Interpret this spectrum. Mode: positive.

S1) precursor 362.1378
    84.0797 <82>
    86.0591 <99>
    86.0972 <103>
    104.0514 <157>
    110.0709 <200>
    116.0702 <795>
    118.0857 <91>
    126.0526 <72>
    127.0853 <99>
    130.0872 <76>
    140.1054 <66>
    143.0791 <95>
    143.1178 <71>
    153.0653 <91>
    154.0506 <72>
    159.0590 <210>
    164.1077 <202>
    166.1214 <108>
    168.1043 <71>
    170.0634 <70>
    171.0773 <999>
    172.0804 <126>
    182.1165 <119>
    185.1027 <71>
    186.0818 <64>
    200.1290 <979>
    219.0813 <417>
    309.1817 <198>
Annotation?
Neutral losses: C8H13NO5 to 159.0590. Fragments with one fitting formula: 164.1077 C10H14NO+, 154.0506 C7H8NO3+, 130.0872 C6H12NO2+, 118.0857 C5H12NO2+, 116.0702 C5H10NO2+, 86.0972 C5H12N+, 86.0591 C4H8NO+, 84.0797 C5H10N+. Elutes at 2.2 min.

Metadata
Organism: Bacteroides eggerthii
Mass spectrometer: maXis
Medium: fecal culture medium with bile salts
Strain: Bacteroides eggerthii 1_2_48FAA
Method: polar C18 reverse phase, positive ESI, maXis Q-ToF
Extract: methanol
Time: 72 h anaerobic incubation
Material: bacterial culture
Project: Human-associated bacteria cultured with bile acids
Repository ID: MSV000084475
